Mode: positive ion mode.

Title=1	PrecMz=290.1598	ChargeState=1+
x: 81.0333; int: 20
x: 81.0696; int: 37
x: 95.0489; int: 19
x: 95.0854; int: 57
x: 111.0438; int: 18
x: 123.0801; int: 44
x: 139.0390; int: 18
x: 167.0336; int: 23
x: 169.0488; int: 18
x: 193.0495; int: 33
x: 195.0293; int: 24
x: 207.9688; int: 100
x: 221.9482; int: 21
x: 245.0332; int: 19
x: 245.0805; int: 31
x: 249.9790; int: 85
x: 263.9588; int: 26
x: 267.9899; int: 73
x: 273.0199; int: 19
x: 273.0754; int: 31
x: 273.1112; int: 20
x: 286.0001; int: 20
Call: Best ion formula, uncertain: C13H24NO6+. This scan alone may not settle the call. Much of the strong signal is not assigned to this ion. Observed at 1.1 min.

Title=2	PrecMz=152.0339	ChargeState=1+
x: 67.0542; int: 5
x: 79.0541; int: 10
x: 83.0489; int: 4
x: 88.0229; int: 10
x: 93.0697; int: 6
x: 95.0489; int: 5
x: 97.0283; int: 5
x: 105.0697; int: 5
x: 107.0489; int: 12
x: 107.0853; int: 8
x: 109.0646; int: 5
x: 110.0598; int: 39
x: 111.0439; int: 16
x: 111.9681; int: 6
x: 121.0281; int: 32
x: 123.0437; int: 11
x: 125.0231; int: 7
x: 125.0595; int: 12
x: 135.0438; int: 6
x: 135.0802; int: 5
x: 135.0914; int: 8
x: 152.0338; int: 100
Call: Precursor loses HCN to 125.0231. Fragments with one fitting formula: 125.0231 C6H5O3+, 97.0283 C5H5O2+. Formula: undetermined. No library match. Observed at 1.1 min.

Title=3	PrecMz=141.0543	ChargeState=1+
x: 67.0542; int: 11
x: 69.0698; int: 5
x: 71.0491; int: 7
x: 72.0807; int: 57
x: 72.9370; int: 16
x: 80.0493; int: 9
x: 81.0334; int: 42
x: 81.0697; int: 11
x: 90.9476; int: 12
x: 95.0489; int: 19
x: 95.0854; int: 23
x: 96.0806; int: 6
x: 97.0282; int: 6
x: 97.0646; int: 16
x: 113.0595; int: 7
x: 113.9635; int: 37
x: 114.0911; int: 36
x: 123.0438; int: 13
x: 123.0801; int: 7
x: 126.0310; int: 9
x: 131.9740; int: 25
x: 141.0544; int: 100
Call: Likely formula C7H8O3 ([M+H]+, ion C7H9O3+). Observed at 1.1 min.

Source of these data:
Acquired on: Q Exactive
Preparation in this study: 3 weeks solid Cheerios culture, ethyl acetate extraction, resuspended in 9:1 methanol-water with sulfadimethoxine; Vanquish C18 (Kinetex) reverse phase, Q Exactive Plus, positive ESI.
Run type: pooled QC
Method: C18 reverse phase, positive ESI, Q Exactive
Title: Chemical and Genetic Fungal Diversity
